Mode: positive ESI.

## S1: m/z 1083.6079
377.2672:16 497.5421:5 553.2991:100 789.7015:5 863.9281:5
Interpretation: Tentative composition C54H92NaO20+. This ion alone may not settle the call. Some main peaks are unassigned, so the spectrum may be mixed. RT 956 s.

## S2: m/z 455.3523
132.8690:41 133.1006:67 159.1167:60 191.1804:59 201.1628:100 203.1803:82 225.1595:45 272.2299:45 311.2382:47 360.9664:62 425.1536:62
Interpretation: Ion formula C30H47O3+; adduct and structure open. RT 722 s.

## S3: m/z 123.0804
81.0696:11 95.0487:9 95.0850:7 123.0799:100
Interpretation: Ion C8H11O+, likely [M+H]+ of C8H10O; structure open. Confidence 0.88. RT 769 s.
Peaks: 123.0799 = C8H11O+ precursor; 95.0850 = C7H11+ (CO lost); 95.0487 = C6H7O+ (C2H4 lost); 81.0696 = C6H9+ (C2H2O lost)
Possible structures for C8H10O [M+H]+ (probability): 3-methylhept-6-en-4-yn-2-one, C=CC#CC(C)C(C)=O, p=9%; 3-cyclopent-3-en-1-ylidenepropanal, O=CCC=C1CC=CC1, p=5%; 2-propan-2-ylcyclopenta-2,4-dien-1-one, CC(C)C1=CC=CC1=O, p=4%; not listed, p=82%

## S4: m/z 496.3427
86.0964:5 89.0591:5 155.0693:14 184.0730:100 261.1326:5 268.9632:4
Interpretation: By mass alone: 155.0693 C8H11O3+, 86.0964 C5H12N+. RT 943 s.

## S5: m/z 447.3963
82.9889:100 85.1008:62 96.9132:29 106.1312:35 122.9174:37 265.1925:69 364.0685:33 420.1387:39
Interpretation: Tentatively ditridecyl hydrogen phosphite, CCCCCCCCCCCCCOP(O)OCCCCCCCCCCCCC or a related isomer (C26H55O3P, [M+H]+). Confidence 0.63. RT 931 s.
Peaks: 265.1925 = C13H30O3P+; 85.1008 = C6H13+; 82.9889 = H4O3P+
Possible structures for C26H55O3P [M+H]+ (probability): ditridecyl hydrogen phosphite, CCCCCCCCCCCCCOP(O)OCCCCCCCCCCCCC, p=63%; not listed, p=37%

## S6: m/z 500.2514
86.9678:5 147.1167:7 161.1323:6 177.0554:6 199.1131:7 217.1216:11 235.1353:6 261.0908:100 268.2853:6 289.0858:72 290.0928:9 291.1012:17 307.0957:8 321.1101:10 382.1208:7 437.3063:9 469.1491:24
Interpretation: By mass alone: 161.1323 C12H17+, 147.1167 C11H15+. RT 611 s.

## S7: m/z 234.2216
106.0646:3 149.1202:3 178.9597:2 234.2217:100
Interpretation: Ion C16H28N+, likely [M+H]+ of C16H27N; structure open. Confidence 0.80. RT 783 s.
Peaks: 234.2217 = C16H28N+ precursor; 149.1202 = C10H15N+•; 106.0646 = C7H8N+

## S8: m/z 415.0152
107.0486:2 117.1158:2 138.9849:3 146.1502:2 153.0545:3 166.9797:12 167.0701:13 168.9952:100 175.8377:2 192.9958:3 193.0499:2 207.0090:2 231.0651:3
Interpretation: By mass alone: 167.0701 C9H11O3+. Tentative formulas, best first: C19H12ClN2O5S+ (82% of fragment height). RT 591 s.

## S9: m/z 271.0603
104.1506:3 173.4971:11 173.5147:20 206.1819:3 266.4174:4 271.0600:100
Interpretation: Tentative composition C15H11O5+. May be an in-source fragment. RT 853 s.

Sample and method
Instrument: Orbitrap Fusion
Preparation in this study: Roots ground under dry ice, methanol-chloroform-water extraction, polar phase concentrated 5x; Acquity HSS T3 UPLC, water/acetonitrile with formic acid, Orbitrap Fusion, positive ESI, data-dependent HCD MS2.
Sample: method: HSS T3 reversed-phase LC, positive ESI, Orbitrap Fusion; run type: pooled QC
Title: Sorghum Root Metabolomics
Accession: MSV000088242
